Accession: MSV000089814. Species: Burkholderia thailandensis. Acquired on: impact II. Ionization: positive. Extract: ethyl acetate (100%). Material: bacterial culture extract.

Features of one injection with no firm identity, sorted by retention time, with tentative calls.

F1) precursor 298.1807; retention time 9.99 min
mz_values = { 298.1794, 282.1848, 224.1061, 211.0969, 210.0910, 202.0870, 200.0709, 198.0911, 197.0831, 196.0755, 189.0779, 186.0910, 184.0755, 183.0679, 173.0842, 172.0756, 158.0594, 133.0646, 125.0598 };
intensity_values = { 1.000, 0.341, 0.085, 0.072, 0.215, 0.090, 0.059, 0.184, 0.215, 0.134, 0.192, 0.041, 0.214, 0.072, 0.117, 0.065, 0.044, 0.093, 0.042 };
Tentative formulas, best first: C19H24NO2+ (score 0.87, explains 96%). Top candidate: [M+H]+ of C19H23NO2. Assuming C19H24NO2+: main product ions: 224.1061 C15H14NO+, 210.0910 C14H12NO+, 202.0870 C12H12NO2+, 200.0709 C12H10NO2+, 198.0911 C13H12NO+, 196.0755 C13H10NO+, 186.0910 C12H12NO+, 184.0755 C12H10NO+, 172.0756 C11H10NO+, 158.0594 C10H8NO+, 133.0646 C9H9O+, 125.0598 C7H9O2+. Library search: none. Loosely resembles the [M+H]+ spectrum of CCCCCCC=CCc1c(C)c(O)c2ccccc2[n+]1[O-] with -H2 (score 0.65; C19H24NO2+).

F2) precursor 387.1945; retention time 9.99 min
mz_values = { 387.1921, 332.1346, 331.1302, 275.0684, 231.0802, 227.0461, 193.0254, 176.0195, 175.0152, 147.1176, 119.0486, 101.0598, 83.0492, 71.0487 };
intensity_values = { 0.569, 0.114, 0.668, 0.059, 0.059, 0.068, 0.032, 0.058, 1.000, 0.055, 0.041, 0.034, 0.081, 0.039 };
Best ion formula, uncertain: C21H27N2O5+.
Peak assignments: 83.0492 C5H7O+; 119.0486 C8H7O+; 147.1176 C11H15+; 227.0461 C12H7N2O3+ loss of C9H20O2; 275.0684 C13H11N2O5+ loss of C8H16; 331.1302 C17H19N2O5+ loss of C4H8; 387.1921 C21H27N2O5+ (precursor)

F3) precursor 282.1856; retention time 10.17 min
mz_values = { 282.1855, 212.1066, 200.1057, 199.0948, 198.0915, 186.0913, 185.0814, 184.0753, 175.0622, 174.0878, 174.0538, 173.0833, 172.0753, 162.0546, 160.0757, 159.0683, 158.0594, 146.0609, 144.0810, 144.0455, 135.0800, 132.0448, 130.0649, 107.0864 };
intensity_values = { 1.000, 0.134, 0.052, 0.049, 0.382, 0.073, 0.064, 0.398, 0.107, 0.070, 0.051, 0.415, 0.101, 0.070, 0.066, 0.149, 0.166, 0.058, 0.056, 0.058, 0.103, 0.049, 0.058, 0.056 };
Tentative formulas, best first: C19H24NO+ (score 0.79, explains 84%). Top candidate: [M+H]+ of C19H23NO. Assuming C19H24NO+: fragments: 212.1066 C14H14NO+, 200.1057 C13H14NO+, 198.0915 C13H12NO+, 186.0913 C12H12NO+, 184.0753 C12H10NO+, 172.0753 C11H10NO+, 160.0757 C10H10NO+, 158.0594 C10H8NO+, 146.0609 C9H8NO+, 144.0810 C10H10N+, 144.0455 C9H6NO+, 135.0800 C9H11O+, 132.0448 C8H6NO+, 130.0649 C9H8N+, 107.0864 C8H11+. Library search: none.

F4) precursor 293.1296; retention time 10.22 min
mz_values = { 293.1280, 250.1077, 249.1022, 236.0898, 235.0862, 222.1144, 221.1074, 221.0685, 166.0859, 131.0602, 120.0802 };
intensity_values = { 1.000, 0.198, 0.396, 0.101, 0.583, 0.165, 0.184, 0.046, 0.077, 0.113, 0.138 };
Ion C18H17N2O2+, likely [M+H]+ of C18H16N2O2; structure open.
Peak assignments: 120.0802 C8H10N+ loss of C10H7NO2; 131.0602 C8H7N2+ loss of C10H10O2; 166.0859 C9H12NO2+ loss of C9H5N; 221.1074 C15H13N2+ loss of C3H4O2; 235.0862 C15H11N2O+ loss of C3H6O; 249.1022 C16H13N2O+ loss of C2H4O; 293.1280 C18H17N2O2+ (precursor)

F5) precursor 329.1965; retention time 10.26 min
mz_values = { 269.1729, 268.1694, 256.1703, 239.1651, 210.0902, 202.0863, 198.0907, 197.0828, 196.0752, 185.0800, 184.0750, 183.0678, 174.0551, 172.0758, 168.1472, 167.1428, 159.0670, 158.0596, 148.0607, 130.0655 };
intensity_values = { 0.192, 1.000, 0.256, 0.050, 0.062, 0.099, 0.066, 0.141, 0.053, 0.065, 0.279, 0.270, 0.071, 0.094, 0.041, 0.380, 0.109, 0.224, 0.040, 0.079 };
The ion is C20H26NO3+. The selected precursor is its M+1 isotope peak.

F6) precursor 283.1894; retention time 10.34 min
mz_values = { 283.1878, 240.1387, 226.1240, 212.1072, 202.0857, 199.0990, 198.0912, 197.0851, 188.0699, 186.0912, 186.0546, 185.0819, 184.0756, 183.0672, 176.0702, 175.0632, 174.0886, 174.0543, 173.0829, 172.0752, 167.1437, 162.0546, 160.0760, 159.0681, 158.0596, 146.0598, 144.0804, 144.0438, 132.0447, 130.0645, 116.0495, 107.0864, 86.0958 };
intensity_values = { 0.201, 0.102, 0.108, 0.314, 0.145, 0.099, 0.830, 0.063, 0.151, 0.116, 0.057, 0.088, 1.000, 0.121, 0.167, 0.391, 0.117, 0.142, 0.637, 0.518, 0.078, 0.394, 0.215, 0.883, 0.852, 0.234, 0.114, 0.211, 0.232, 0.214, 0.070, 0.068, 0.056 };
Small ions: 116.0495 C8H6N+, 107.0864 C8H11+, 86.0958 C5H12N+. No confident formula. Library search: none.

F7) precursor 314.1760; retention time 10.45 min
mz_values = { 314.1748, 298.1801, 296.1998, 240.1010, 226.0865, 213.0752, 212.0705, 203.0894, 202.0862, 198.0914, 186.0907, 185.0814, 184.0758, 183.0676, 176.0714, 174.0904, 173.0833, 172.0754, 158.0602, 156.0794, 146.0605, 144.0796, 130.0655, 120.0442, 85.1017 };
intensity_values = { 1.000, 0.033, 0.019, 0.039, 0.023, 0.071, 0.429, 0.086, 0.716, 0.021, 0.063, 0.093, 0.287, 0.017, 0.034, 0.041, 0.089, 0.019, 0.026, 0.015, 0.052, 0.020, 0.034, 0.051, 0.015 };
Tentative formulas, best first: C19H24NO3+ (score 0.83, explains 82%). Assuming C19H24NO3+: fragment formulas: 240.1010 C15H14NO2+, 212.0705 C13H10NO2+, 202.0862 C12H12NO2+, 186.0907 C12H12NO+, 184.0758 C12H10NO+, 176.0714 C10H10NO2+, 174.0904 C11H12NO+, 146.0605 C9H8NO+, 130.0655 C9H8N+, 120.0442 C7H6NO+. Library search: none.

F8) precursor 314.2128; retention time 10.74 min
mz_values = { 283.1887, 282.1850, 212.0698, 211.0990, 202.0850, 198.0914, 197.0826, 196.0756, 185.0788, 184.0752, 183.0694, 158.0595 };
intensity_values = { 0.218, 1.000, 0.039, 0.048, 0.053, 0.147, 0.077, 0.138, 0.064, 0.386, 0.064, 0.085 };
Neutral losses: CH4O to 282.1850. Tentative formulas, best first: C20H28NO2+ (score 0.87, explains 72%). Top candidate: [M+H]+ of C20H27NO2. Assuming C20H28NO2+: main product ions: 282.1850 C19H24NO+, 202.0850 C12H12NO2+, 198.0914 C13H12NO+, 184.0752 C12H10NO+, 158.0595 C10H8NO+. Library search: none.
